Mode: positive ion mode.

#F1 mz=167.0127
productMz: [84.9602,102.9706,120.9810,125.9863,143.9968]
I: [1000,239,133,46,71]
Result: Likely inorganic or metal-containing ion. Estimated probability 0.80. tR 6.0 min.

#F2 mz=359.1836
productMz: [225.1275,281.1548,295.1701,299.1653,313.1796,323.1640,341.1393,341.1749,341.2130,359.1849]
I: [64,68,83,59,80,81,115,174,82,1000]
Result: Best ion formula, uncertain: C21H27O5+. A better scan would help confirm this. Estimated probability 0.80. tR 6.6 min.
Fragment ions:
  225.1275: C16H17O+ loss of C5H10O4
  281.1548: C19H21O2+ loss of C2H6O3
  295.1701: C20H23O2+ loss of CH2O2 + H2O
  299.1653: C19H23O3+ loss of C2H4O2
  313.1796: C20H25O3+ loss of CH2O2
  323.1640: C21H23O3+ loss of 2 H2O
  341.1749: C21H25O4+ loss of H2O
  359.1849: precursor

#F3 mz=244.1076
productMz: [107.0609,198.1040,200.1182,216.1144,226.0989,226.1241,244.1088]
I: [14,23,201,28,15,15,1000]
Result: [M+H]+ of C13H13N3O2; best candidate, uncertain: 4-[(4,6-dimethylpyrimidin-2-yl)amino]benzoic acid, Cc1cc(C)nc(Nc2ccc(C(=O)O)cc2)n1. Estimated probability 0.50. tR 6.4 min.
Candidates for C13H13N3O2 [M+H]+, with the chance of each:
  4-[(4,6-dimethylpyrimidin-2-yl)amino]benzoic acid, Cc1cc(C)nc(Nc2ccc(C(=O)O)cc2)n1: 50%
  none of these: 50%
Fragment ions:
  107.0609: C6H7N2+ loss of C7H7NO2
  198.1040: C12H12N3+ loss of CH2O2
  200.1182: C12H14N3+ loss of CO2
  216.1144: C12H14N3O+ loss of CO
  226.0989: C13H12N3O+ loss of H2O
  244.1088: precursor

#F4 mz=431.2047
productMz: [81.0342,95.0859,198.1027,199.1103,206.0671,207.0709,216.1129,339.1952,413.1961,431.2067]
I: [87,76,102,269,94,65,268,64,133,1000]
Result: Best ion formula, uncertain: C24H31O7+. May be an in-source fragment. tR 6.5 min.

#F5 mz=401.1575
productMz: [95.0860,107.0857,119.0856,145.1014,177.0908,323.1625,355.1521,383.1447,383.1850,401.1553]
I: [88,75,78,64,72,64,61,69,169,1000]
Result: Fragments with one fitting formula: 119.0856 C9H11+, 107.0857 C8H11+, 95.0860 C7H11+. tR 6.5 min.

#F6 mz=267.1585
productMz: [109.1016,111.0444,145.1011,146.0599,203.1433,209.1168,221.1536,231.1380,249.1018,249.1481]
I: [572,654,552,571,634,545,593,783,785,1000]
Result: Composition C15H23O4+; not identified further. Estimated probability 1.00. tR 6.6 min.
Candidates, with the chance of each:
  CC1=COC2OC3(C)CCC4C(C)CCC1C24OO3 as [M+H]+: 7%
  Dihydroartemisinin, CC1CCC2C(C)C(O)OC3OC4(C)CCC1C32OO4 as [M+H-H2O]+: 7%
  Deoxyartemisinin, CC1CCC2C(C)C(=O)OC3OC4(C)CCC1C32O4 as [M+H]+: 6%
  CCC12CCC3C(C)CCC4CC(=O)OC(O1)C43O2 as [M+H]+: 4%
  none of these: 76%
Fragment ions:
  109.1016: C8H13+ loss of C7H10O4
  111.0444: C6H7O2+ loss of C9H16O2
  203.1433: C14H19O+ loss of CH2O2 + H2O
  221.1536: C14H21O2+ loss of CH2O2
  231.1380: C15H19O2+ loss of 2 H2O

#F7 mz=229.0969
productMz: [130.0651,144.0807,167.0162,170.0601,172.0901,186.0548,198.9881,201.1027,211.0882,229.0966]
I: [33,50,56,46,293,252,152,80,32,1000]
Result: Best ion formula, uncertain: C13H13N2O2+. tR 6.1 min.

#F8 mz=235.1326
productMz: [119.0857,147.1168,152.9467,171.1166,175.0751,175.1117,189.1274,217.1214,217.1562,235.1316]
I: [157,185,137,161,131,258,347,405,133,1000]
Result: Neutral losses: CH2O2 to 189.1274, C2H4O2 to 175.1117, CH2O2 + H2O to 171.1166. Fragments with one fitting formula: 147.1168 C11H15+, 119.0857 C9H11+. tR 6.7 min.

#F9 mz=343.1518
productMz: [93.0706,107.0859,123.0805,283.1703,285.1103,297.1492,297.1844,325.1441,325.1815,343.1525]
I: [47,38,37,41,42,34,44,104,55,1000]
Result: Best ion formula, uncertain: C18H24NaO5+. Estimated probability 0.60. tR 6.7 min.
Fragment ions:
  93.0706: C7H9+
  107.0859: C8H11+
  123.0805: C8H11O+
  285.1103: C15H18NaO4+ loss of C3H6O
  343.1525: precursor

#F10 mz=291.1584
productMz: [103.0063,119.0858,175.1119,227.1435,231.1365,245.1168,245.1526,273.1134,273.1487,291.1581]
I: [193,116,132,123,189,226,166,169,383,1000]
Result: Neutral losses: H2O to 273.1487, C2H6O to 245.1168, CH2O2 + H2O to 227.1435. Fragments with one fitting formula: 119.0858 C9H11+. tR 6.4 min.

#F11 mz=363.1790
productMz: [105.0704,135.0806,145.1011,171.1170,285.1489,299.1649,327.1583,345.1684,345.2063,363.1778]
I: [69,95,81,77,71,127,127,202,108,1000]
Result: Neutral losses: 2 H2O to 327.1583, CH2O2 + H2O to 299.1649. Fragments with one fitting formula: 171.1170 C13H15+, 105.0704 C8H9+. tR 6.3 min.

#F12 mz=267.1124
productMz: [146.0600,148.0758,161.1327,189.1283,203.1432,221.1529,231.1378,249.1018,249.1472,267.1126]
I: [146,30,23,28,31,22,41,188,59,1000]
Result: C16H15N2O2+; most likely C16H14N2O2 as [M+H]+. No structure assigned. tR 6.4 min.

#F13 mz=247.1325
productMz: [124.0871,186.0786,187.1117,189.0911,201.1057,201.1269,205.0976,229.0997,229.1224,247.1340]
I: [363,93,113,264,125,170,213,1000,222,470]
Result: Composition C15H19O3+; not identified further. tR 6.3 min.

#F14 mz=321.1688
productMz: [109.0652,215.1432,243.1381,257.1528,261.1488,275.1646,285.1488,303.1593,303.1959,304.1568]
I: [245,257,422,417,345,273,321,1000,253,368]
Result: Neutral losses: H2O to 303.1593, 2 H2O to 285.1488, C2H4O2 to 261.1488, CH2O2 + H2O to 257.1528. Fragments with one fitting formula: 109.0652 C7H9O+. tR 6.3 min.

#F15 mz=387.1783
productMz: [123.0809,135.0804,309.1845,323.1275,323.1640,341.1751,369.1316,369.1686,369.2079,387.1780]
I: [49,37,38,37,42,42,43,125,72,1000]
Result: Best ion formula, uncertain: C20H28NaO6+. Estimated probability 0.61. tR 6.7 min.
Fragment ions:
  123.0809: C8H11O+
  309.1845: C19H26NaO2+ loss of CH2O4
  369.1686: C20H26NaO5+ loss of H2O
  387.1780: precursor

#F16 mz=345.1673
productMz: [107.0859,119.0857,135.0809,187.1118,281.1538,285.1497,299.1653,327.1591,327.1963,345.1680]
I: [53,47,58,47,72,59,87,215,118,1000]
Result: Neutral losses: H2O to 327.1591. Fragments with one fitting formula: 119.0857 C9H11+, 107.0859 C8H11+. tR 6.4 min.

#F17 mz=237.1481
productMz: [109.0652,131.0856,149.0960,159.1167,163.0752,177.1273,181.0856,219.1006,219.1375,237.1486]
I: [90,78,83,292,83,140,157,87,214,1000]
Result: C14H21O3+; most likely C14H20O3 as [M+H]+. No structure assigned. Estimated probability 0.89. tR 6.0 min.
Fragment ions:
  109.0652: C7H9O+ loss of C7H12O2
  131.0856: C10H11+ loss of C4H10O3
  149.0960: C10H13O+ loss of C4H8O2
  159.1167: C12H15+ loss of C2H6O3
  163.0752: C10H11O2+ loss of C4H10O
  177.1273: C12H17O+ loss of C2H4O2
  181.0856: C10H13O3+ loss of C4H8
  237.1486: precursor

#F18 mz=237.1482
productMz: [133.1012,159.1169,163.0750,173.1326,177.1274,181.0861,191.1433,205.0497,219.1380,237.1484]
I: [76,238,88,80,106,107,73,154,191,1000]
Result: C14H21O3+; most likely C14H20O3 as [M+H]+. No structure assigned. Estimated probability 0.89. tR 6.6 min.
Fragment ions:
  159.1169: C12H15+ loss of C2H6O3
  163.0750: C10H11O2+ loss of C4H10O
  173.1326: C13H17+ loss of CH2O2 + H2O
  177.1274: C12H17O+ loss of C2H4O2
  181.0861: C10H13O3+ loss of C4H8
  191.1433: C13H19O+ loss of CH2O2
  219.1380: C14H19O2+ loss of H2O
  237.1484: precursor

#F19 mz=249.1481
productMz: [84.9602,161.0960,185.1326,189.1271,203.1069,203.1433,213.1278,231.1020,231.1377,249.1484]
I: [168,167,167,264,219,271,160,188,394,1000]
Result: C15H21O3+; most likely C15H20O3 as [M+H]+. No structure assigned. Likely class: Prenol lipids. Estimated probability 0.80. tR 6.2 min.
Fragment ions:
  161.0960: C11H13O+ loss of C4H8O2
  185.1326: C14H17+ loss of CH2O2 + H2O
  189.1271: C13H17O+ loss of C2H4O2
  203.1069: C13H15O2+ loss of C2H6O
  203.1433: C14H19O+ loss of CH2O2
  213.1278: C15H17O+ loss of 2 H2O
  231.1377: C15H19O2+ loss of H2O
  249.1484: precursor

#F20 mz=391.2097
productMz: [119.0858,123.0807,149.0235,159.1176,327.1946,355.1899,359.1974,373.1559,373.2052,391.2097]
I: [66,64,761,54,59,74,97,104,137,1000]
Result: Fragments with one fitting formula: 159.1176 C12H15+, 123.0807 C8H11O+, 119.0858 C9H11+. tR 6.4 min.

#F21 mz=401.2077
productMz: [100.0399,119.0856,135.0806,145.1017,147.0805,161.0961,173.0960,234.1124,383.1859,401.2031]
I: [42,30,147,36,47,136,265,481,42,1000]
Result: Candidate ion formulas, none certain: C22H29N2O5+ (89% of fragment height). Fragments with one fitting formula: 119.0856 C9H11+, 100.0399 C4H6NO2+. tR 6.1 min.

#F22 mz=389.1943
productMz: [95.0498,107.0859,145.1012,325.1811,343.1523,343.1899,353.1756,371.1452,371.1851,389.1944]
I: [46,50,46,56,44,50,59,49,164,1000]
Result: Best ion formula, uncertain: C22H29O6+. A better scan would help confirm this. Estimated probability 0.86. tR 6.2 min.
Candidates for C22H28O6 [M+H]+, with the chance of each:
  Quassin, COC1=CC(C)C2CC3OC(=O)CC4C(C)=C(OC)C(=O)C(C2(C)C1=O)C34C: 11%
  COC1=CC(C)C2CC3OC(=O)C=C4C(C)C5OCOC5C(C43C)C2(C)C1=O: 5%
  none of these: 84%
Fragment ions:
  95.0498: C6H7O+
  107.0859: C8H11+
  325.1811: C21H25O3+ loss of CH2O2 + H2O
  353.1756: C22H25O4+ loss of 2 H2O
  371.1851: C22H27O5+ loss of H2O
  389.1944: precursor

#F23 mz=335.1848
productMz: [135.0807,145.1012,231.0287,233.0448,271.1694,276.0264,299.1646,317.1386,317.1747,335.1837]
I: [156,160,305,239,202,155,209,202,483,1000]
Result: Neutral losses: H2O to 317.1747, 2 H2O to 299.1646, CH2O2 + H2O to 271.1694. tR 6.4 min.

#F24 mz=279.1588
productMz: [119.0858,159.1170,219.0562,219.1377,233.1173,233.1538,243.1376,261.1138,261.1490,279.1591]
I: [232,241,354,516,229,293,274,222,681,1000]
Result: C16H23O4+; most likely C16H22O4 as [M+H]+. No structure assigned. Estimated probability 0.86. tR 6.7 min.
Fragment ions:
  119.0858: C9H11+ loss of C7H12O4
  159.1170: C12H15+ loss of C4H8O4
  219.1377: C14H19O2+ loss of C2H4O2
  233.1173: C14H17O3+ loss of C2H6O
  233.1538: C15H21O2+ loss of CH2O2
  261.1490: C16H21O3+ loss of H2O
  279.1591: precursor

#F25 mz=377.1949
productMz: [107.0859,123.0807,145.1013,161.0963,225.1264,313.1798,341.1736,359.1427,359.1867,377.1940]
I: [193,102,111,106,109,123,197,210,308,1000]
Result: Neutral losses: H2O to 359.1867, CH2O2 + H2O to 313.1798. Fragments with one fitting formula: 123.0807 C8H11O+, 107.0859 C8H11+. tR 6.4 min.

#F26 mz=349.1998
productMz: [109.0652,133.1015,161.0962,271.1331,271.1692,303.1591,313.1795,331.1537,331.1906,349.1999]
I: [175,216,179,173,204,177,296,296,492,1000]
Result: Best ion formula, uncertain: C20H29O5+. Estimated probability 0.84. tR 6.6 min.
Fragment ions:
  109.0652: C7H9O+
  161.0962: C11H13O+ loss of C9H16O4
  271.1331: C17H19O3+ loss of C3H10O2
  271.1692: C18H23O2+ loss of C2H6O3
  303.1591: C18H23O4+ loss of C2H6O
  331.1906: C20H27O4+ loss of H2O
  349.1999: precursor

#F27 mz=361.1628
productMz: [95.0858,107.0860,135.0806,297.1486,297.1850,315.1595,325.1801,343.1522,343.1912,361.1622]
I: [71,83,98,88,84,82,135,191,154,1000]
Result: Neutral losses: CH2O2 to 315.1595, CH2O2 + H2O to 297.1486. Fragments with one fitting formula: 107.0860 C8H11+, 95.0858 C7H11+. tR 6.6 min.

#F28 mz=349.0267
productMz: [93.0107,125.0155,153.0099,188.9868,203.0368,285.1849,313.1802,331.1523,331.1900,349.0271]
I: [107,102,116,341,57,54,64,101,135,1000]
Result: C14H16Cl3N2O2+; most likely C14H15Cl3N2O2 as [M+H]+. No structure assigned. Estimated probability 0.89. tR 6.2 min.
Fragment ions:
  93.0107: C3H6ClO+
  125.0155: C7H6Cl+
  153.0099: C8H6ClO+ loss of C6H10Cl2N2O
  188.9868: C8H7Cl2O+ loss of C6H9ClN2O
  203.0368: C11H8ClN2+ loss of C3H8Cl2O2
  349.0271: precursor

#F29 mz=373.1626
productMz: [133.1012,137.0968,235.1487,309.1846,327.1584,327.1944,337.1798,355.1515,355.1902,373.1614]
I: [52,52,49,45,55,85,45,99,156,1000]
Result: Best ion formula, uncertain: C19H26NaO6+. This ion alone may not settle the call. Estimated probability 0.85. tR 6.4 min.
Fragment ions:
  137.0968: C9H13O+
  235.1487: C18H19+ loss of CH7NaO6
  327.1584: C18H24NaO4+ loss of CH2O2
  355.1515: C19H24NaO5+ loss of H2O
  373.1614: precursor

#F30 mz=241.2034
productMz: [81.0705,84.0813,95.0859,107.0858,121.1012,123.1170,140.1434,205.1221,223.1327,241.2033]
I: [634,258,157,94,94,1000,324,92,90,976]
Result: Fragments with one fitting formula: 140.1434 C9H18N+, 84.0813 C5H10N+. Often a marker: 84.0813 (lysine or pipecolate immonium); isomers are possible. tR 6.1 min.

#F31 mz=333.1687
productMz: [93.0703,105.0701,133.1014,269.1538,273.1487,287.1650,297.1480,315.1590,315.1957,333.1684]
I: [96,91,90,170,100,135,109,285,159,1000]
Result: Neutral losses: H2O to 315.1590, 2 H2O to 297.1480, CH2O2 to 287.1650, CH2O2 + H2O to 269.1538. Fragments with one fitting formula: 105.0701 C8H9+, 93.0703 C7H9+. tR 6.7 min.

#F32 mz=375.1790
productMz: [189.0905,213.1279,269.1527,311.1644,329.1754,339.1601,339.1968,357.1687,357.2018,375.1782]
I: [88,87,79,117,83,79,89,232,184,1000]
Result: Neutral losses: H2O to 357.1687, CH2O2 to 329.1754, CH2O2 + H2O to 311.1644, C6H10O5 to 213.1279. tR 6.3 min.

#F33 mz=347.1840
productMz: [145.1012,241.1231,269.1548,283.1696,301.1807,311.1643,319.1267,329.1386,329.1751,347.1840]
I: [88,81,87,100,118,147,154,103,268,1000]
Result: Neutral losses: H2O to 329.1751, 2 H2O to 311.1643, CH2O2 to 301.1807, CH2O2 + H2O to 283.1696. tR 6.5 min.

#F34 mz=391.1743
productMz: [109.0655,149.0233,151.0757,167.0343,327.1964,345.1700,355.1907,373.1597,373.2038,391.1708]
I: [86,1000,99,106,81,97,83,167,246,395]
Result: C21H27O7+; most likely C21H26O7 as [M+H]+. No structure assigned. Estimated probability 0.75. tR 6.4 min.
Fragment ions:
  109.0655: C7H9O+
  149.0233: C8H5O3+
  151.0757: C9H11O2+
  167.0343: C8H7O4+
  345.1700: C20H25O5+ loss of CH2O2

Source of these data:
Source given for the study: environmental samples
Mass spectrometer: Q Exactive
Study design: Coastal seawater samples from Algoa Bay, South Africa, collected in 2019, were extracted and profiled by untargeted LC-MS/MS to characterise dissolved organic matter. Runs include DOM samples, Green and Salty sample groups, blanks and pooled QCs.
Preparation in this study: Seawater solid-phase extraction on PPL cartridges, analysed by untargeted LC-MS/MS on a Q Exactive.
Material: coastal sea water DOM
Extract: PPL solid-phase extraction
Study: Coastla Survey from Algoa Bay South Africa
